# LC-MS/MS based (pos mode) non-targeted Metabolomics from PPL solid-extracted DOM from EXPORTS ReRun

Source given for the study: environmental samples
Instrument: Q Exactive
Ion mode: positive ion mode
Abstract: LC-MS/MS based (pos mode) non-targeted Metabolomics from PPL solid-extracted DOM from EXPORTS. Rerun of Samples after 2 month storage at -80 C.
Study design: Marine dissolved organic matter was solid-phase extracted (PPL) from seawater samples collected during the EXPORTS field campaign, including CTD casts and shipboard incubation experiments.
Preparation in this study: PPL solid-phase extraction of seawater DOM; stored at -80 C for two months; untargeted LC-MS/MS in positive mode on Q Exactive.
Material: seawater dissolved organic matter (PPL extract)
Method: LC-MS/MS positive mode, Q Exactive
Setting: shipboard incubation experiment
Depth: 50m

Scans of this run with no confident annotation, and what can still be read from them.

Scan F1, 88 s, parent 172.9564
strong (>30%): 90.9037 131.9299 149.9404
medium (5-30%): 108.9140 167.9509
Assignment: Reads as inorganic or metal-containing ion.

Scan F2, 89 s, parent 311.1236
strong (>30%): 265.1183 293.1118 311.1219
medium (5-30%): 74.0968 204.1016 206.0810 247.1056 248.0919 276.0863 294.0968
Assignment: Precursor loses NH3 to 294.0968, H2O + NH3 to 276.0863, CH2O2 to 265.1183. By mass alone: 74.0968 C4H12N+. No formula scored well. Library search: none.

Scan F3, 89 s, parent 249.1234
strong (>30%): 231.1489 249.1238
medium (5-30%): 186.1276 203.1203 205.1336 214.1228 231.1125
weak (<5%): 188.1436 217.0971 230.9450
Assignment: Ion formula probably C13H17N2O3+.

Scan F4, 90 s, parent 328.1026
strong (>30%): 74.0970 [C4H12N+]
medium (5-30%): 219.8928 220.0965 236.0905 264.0869 [C13H14NO5+] 282.0966 292.0830 [C14H14NO6+] 310.0930 [C14H16NO7+] 310.1317 328.1002 [C14H18NO8+ (precursor)]
Assignment: Likely formula C14H17NO8 ([M+H]+, ion C14H18NO8+).

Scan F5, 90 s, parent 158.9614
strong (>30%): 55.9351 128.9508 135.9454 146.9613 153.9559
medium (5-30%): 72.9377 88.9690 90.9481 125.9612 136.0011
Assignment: Reads as inorganic or metal-containing ion.

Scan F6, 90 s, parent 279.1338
strong (>30%): 279.1348 [C14H19N2O4+ (precursor)]
medium (5-30%): 261.0884 261.1231
weak (<5%): 145.0646 [C10H9O+] 147.0801 [C10H11O+] 162.0912 [C10H12NO+] 187.0746 217.1329 233.1297 [C13H17N2O2+] 243.1124
Assignment: Likely formula C14H18N2O4 ([M+H]+, ion C14H19N2O4+).

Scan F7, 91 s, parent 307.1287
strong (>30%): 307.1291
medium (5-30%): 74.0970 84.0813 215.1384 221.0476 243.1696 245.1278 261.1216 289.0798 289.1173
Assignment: Ion formula probably C15H19N2O5+.

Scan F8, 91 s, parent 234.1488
strong (>30%): 234.1490 [C14H20NO2+ (precursor)]
medium (5-30%): 188.1069 [C12H14NO+] 216.1016
weak (<5%): 83.0498 [C5H7O+] 113.9639 160.0757 [C10H10NO+] 188.1427 190.1222 216.1385 [C14H18NO+] 221.8212
Assignment: The ion is C14H20NO2+. A better scan would help confirm this.

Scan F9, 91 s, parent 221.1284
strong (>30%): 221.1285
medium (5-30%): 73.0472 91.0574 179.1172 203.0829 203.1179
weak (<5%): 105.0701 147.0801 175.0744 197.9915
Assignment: Ion formula probably C12H17N2O2+. A better scan would help confirm this.

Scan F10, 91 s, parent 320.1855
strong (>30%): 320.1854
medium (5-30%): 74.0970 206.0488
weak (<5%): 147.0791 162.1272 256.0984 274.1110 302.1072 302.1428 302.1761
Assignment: Ion formula probably C18H26NO4+.

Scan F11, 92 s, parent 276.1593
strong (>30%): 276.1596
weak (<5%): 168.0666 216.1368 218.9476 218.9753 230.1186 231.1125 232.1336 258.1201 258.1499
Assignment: Likely formula C16H21NO3 ([M+H]+, ion C16H22NO3+).

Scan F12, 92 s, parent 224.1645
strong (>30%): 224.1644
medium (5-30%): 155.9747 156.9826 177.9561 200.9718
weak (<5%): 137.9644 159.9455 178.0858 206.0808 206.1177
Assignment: Ion formula probably C13H22NO2+. A better scan would help confirm this.

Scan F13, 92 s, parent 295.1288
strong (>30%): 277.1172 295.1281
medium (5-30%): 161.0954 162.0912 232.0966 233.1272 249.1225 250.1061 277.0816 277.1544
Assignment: The ion is C14H19N2O5+. A better scan would help confirm this.

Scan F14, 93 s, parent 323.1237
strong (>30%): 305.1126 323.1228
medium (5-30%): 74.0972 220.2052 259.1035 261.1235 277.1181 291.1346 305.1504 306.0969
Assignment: Precursor loses CH2O2 to 277.1181. By mass alone: 74.0972 C4H12N+. No formula scored well. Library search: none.

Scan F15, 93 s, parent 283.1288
strong (>30%): 265.1180 283.1294 [C13H19N2O5+ (precursor)]
medium (5-30%): 110.0606 [C6H8NO+] 149.0598 [C9H9O2+] 175.0750 [C11H11O2+] 176.1072 [C11H14NO+] 237.1241 [C12H17N2O3+] 265.1568 266.1029 [C13H16NO5+] 268.9786
Assignment: Ion formula probably C13H19N2O5+.

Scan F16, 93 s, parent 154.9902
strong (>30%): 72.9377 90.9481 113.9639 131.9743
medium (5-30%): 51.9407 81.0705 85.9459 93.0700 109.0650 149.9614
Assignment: Reads as inorganic or metal-containing ion.

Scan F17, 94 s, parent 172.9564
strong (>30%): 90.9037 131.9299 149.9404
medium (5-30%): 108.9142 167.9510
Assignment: Reads as inorganic or metal-containing ion.

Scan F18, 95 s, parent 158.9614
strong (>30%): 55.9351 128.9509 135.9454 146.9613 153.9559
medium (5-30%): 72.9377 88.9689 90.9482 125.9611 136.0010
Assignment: Reads as inorganic or metal-containing ion.

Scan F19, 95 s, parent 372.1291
strong (>30%): 74.0970 [C4H12N+]
medium (5-30%): 57.0704 [C4H9+] 91.0574 218.0807 219.8822 219.9055 308.0739 308.1121 336.1070 337.0892
Assignment: Ion formula probably C16H22NO9+. A better scan would help confirm this.

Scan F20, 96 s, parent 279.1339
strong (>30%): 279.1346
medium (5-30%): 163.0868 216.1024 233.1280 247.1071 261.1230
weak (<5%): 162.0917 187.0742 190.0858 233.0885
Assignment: Likely formula C14H18N2O4 ([M+H]+, ion C14H19N2O4+).

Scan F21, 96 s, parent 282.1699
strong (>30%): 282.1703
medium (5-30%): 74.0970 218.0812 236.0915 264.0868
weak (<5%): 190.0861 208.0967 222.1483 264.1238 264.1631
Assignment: The ion is C15H24NO4+.

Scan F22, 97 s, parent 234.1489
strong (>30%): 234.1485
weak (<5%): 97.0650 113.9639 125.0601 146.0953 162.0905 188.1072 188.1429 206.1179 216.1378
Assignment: The ion is C14H20NO2+.

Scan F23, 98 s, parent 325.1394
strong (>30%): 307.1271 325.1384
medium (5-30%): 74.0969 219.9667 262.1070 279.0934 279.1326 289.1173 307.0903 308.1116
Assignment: By mass alone: 74.0969 C4H12N+. No formula scored well. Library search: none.

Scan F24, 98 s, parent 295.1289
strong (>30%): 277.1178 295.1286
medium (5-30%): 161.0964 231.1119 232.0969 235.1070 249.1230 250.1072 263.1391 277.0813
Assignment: Likely formula C14H18N2O5 ([M+H]+, ion C14H19N2O5+).

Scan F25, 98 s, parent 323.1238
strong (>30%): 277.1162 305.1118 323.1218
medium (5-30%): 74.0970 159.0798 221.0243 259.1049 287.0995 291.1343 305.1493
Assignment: By mass alone: 74.0970 C4H12N+. No formula scored well. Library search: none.

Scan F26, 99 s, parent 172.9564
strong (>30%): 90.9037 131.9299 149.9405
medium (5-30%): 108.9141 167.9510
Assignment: Reads as inorganic or metal-containing ion.

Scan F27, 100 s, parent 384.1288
strong (>30%): 74.0970 [C4H12N+] 252.0724 [C8H14NO8+]
medium (5-30%): 162.0771 [C6H12NO4+] 163.0743 218.0801 284.0898 348.0686 348.1107 366.1208 [C17H20NO8+] 384.1275 [C17H22NO9+ (precursor)]
Assignment: Ion formula probably C17H22NO9+. A better scan would help confirm this.

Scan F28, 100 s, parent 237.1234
strong (>30%): 237.1236 [C12H17N2O3+ (precursor)]
medium (5-30%): 191.1183 [C11H15N2O+] 219.1127 [C12H15N2O2+] 219.1486
weak (<5%): 115.9645 150.0910 [C9H12NO+] 163.0750 [C10H11O2+] 192.1019 [C11H14NO2+] 219.0779 220.0968 [C12H14NO3+]
Assignment: Likely formula C12H16N2O3 ([M+H]+, ion C12H17N2O3+).
Ranked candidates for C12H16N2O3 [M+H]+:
0.35 Cyclobarbital, CCC1(C2=CCCCC2)C(=O)NC(=O)NC1=O
0.65 other

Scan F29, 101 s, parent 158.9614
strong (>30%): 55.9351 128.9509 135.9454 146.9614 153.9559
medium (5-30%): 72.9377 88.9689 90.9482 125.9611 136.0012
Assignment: Reads as inorganic or metal-containing ion.

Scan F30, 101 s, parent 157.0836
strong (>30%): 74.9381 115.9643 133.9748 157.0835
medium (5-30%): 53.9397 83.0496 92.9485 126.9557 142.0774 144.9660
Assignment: By mass alone: 83.0496 C5H7O+. No formula scored well. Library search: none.

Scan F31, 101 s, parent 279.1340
strong (>30%): 279.1360 [C14H19N2O4+ (precursor)]
medium (5-30%): 221.8024 233.1285 [C13H17N2O2+] 261.0862 261.1234 [C14H17N2O3+]
weak (<5%): 122.0716 159.0806 [C11H11O+] 165.1136 217.1333 [C13H17N2O+] 247.1089 [C13H15N2O3+]
Assignment: Likely formula C14H18N2O4 ([M+H]+, ion C14H19N2O4+).

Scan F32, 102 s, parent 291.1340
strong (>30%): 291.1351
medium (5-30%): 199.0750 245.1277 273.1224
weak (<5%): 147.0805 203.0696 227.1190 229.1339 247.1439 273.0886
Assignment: Ion formula probably C15H19N2O4+.

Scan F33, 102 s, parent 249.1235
strong (>30%): 249.1236 [C13H17N2O3+ (precursor)]
medium (5-30%): 190.0869 [C11H12NO2+] 203.1179 [C12H15N2O+] 218.7894 231.0815 231.1123
weak (<5%): 147.0805 [C10H11O+] 175.0752 [C11H11O2+] 203.0687 205.1333 [C12H17N2O+]
Assignment: Ion formula probably C13H17N2O3+.

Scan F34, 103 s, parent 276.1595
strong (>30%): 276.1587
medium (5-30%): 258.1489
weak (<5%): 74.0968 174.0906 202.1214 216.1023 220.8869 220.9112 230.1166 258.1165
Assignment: The ion is C16H22NO3+.
